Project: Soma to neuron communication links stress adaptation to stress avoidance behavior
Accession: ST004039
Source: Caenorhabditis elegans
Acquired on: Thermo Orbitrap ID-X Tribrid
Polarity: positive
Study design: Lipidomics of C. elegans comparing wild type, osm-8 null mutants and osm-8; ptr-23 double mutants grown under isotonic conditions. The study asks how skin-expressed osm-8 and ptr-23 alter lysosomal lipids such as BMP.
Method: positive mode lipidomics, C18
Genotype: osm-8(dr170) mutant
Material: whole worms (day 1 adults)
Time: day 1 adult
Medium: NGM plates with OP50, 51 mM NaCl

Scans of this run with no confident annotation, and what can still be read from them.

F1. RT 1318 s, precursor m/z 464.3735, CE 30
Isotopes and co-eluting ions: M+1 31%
74.0962 (100) C4H12N+; 88.1121 (21) C5H14N+; 209.7960 (8); 320.0527 (8); 300.1801 (7); 50.9585 (7)
-> Best ion formula, uncertain: C28H50NO4+.

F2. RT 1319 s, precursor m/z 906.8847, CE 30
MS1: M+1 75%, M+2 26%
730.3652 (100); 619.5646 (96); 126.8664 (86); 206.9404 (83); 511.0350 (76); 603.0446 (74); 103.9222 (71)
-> Best ion formula, uncertain: C58H116NO5+. This scan alone may not settle the call. Some main peaks are unassigned, so the spectrum may be mixed.

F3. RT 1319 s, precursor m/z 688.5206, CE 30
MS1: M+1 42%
133.0860 (100) C6H13O3+; 89.0595 (84) C4H9O2+; 173.2178 (20); 533.4055 (16)
-> C34H74NO12+; most likely C34H70O12 as [M+NH4]+. No structure assigned.
Structure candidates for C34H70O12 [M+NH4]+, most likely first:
  CCCCCCCCCCCCOCCOCCOCCOCCOCCOCCOCCOCCOCCOCCOCCO 0.18
  CCCCCCCOCCOCCOCCOCCOCCOCCOCCOCCOCCOCCOCCOCCCCC 0.04
  CCCCCCOCCOCCOCCOCCOCCOCCOCCOCCOCCOCCOCCOCCCCCC 0.04
  other 0.74

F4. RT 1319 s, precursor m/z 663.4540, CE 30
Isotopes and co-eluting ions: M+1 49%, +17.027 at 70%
495.2658 (100) C30H40O4P+; 551.3287 (56) C34H48O4P+; 607.3864 (24); 439.2009 (21); 552.3362 (6); 183.0061 (5); 531.9313 (4); 281.9455 (4); 537.0026 (4)
-> Likely Tris(2,4-di-tert-butylphenyl)phosphate, CC(C)(C)c1ccc(OP(=O)(Oc2ccc(C(C)(C)C)cc2C(C)(C)C)Oc2ccc(C(C)(C)C)cc2C(C)(C)C)c(C(C)(C)C)c1 (C42H63O4P, [M+H]+). Likely class: Organic phosphoric acids and derivatives.
Structure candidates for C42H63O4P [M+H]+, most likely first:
  Tris(2,4-di-tert-butylphenyl)phosphate, CC(C)(C)c1ccc(OP(=O)(Oc2ccc(C(C)(C)C)cc2C(C)(C)C)Oc2ccc(C(C)(C)C)cc2C(C)(C)C)c(C(C)(C)C)c1 0.79
  tris(3,5-ditert-butylphenyl) phosphate, CC(C)(C)c1cc(OP(=O)(Oc2cc(C(C)(C)C)cc(C(C)(C)C)c2)Oc2cc(C(C)(C)C)cc(C(C)(C)C)c2)cc(C(C)(C)C)c1 0.04
  other 0.17

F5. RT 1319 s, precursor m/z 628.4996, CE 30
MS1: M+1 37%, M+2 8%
89.0595 (100) C4H9O2+; 133.0854 (93) C6H13O3+; 177.1117 (24) C8H17O4+; 500.2289 (18); 97.8916 (18)
-> C32H70NO10+; most likely C32H66O10 as [M+NH4]+. No structure assigned.
Structure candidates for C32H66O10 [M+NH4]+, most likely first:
  CCCCCCCCCCCCCCOCCOCCOCCOCCOCCOCCOCCOCCOCCO 0.28
  CCCCCCCCOCCOCCOCCOCCOCCOCCOCCOCCOCCOCCCCCC 0.06
  CCCCCCCOCCOCCOCCOCCOCCOCCOCCOCCOCCOCCCCCCC 0.04
  other 0.62

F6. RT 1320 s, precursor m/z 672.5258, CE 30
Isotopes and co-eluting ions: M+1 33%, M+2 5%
133.0860 (100) C6H13O3+; 89.0595 (91) C4H9O2+; 177.1127 (31) C8H17O4+; 126.0832 (18); 142.8725 (17); 585.9806 (17)
-> C34H74NO11+; most likely C34H70O11 as [M+NH4]+. No structure assigned. Likely class: Organooxygen compounds.
Structure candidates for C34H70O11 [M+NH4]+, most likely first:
  CCCCCCCCCCCCCCOCCOCCOCCOCCOCCOCCOCCOCCOCCOCCO 0.28
  CCCCCCCCCCCCC(C)OCCOCCOCCOCCOCCOCCOCCOCCOCCOCCO (in silico) 0.05
  other 0.67

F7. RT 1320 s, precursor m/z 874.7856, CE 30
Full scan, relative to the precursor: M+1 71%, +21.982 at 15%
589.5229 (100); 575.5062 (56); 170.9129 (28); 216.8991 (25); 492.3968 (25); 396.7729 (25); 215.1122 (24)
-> Best ion formula, uncertain: C55H104NO6+.

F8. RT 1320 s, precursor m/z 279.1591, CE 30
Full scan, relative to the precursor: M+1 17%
149.0231 (100) C8H5O3+; 167.0344 (4) C8H7O4+
-> C16H23O4+; most likely C16H22O4 as [M+H]+. No structure assigned. Likely class: Benzene and substituted derivatives. This scan alone may not settle the call.
Structure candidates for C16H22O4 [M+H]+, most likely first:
  Dibutyl phthalate, CCCCOC(=O)c1ccccc1C(=O)OCCCC 0.23
  Diisobutyl phthalate, CC(C)COC(=O)c1ccccc1C(=O)OCC(C)C 0.16
  Octyl hydrogen phthalate, CCCCCCCCOC(=O)c1ccccc1C(=O)O 0.03
  other 0.58

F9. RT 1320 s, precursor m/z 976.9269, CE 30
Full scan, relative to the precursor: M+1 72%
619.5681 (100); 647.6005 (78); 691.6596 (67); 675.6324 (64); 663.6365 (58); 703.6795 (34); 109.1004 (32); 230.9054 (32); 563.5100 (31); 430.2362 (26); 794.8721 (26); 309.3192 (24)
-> Best ion formula, uncertain: C62H122NO6+. This scan alone may not settle the call.

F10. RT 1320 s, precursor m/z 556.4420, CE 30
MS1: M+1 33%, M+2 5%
133.0857 (100) C6H13O3+; 89.0595 (95) C4H9O2+; 177.1129 (26); 371.2275 (21) C16H35O9+; 121.0089 (11); 208.0865 (10); 432.2474 (10)
-> Likely Octaethylene glycol monododecyl ether, CCCCCCCCCCCCOCCOCCOCCOCCOCCOCCOCCOCCO or a close isomer (C28H58O9, [M+NH4]+). Likely class: Organooxygen compounds.
Structure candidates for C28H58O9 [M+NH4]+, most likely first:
  Octaethylene glycol monododecyl ether, CCCCCCCCCCCCOCCOCCOCCOCCOCCOCCOCCOCCO 0.74
  other 0.26

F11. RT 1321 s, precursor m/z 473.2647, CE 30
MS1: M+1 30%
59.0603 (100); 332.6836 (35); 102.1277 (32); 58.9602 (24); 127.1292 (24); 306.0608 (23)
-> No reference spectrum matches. No confident formula. Low-mass fragments fit 102.1277 C6H16N+, 59.0603 C2H7N2+.

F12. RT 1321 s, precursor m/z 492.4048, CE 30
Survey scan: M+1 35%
102.1275 (100) C6H16N+
-> Best ion formula, uncertain: C30H54NO4+. This scan alone may not settle the call.

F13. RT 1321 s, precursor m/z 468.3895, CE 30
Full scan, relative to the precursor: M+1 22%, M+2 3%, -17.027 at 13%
89.0595 (100); 133.0863 (81); 283.1748 (44) C12H27O7+; 177.1124 (41); 61.9368 (22); 440.9786 (20); 443.9362 (19); 376.3772 (19); 145.9876 (18); 237.7834 (18); 164.0406 (17)
-> C24H54NO7+; most likely C24H50O7 as [M+NH4]+. No structure assigned. Likely class: Organooxygen compounds.
Structure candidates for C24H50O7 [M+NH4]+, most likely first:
  Hexaethylene glycol monododecyl ether, CCCCCCCCCCCCOCCOCCOCCOCCOCCOCCO 0.14
  CCCCCCCCCCC(C)OCCOCCOCCOCCOCCOCCO (in silico) 0.10
  CC(C)CC(C)CC(CC(C)C)OCCOCCOCCOCCOCCOCCO 0.05
  other 0.71

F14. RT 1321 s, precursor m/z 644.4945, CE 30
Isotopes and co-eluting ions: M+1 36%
133.0854 (100) C6H13O3+; 89.0592 (81) C4H9O2+; 177.1123 (27) C8H17O4+; 376.8798 (14); 261.1758 (14); 209.9536 (14)
-> C32H70NO11+; most likely C32H66O11 as [M+NH4]+. No structure assigned. Likely class: Organooxygen compounds.
Structure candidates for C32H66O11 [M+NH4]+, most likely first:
  CCCCCCCCCCCCOCCOCCOCCOCCOCCOCCOCCOCCOCCOCCO 0.37
  CC(C)CC(C)CC(CC(C)C)OCCOCCOCCOCCOCCOCCOCCOCCOCCOCCO 0.06
  CCCCCCCCCCC(C)OCCOCCOCCOCCOCCOCCOCCOCCOCCOCCO (in silico) 0.04
  other 0.53

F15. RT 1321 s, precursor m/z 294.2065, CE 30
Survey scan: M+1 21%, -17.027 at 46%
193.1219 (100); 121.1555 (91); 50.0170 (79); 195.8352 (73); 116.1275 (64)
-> Best ion formula, uncertain: C17H28NO3+. This scan alone may not settle the call. Some main peaks are unassigned, so the spectrum may be mixed.
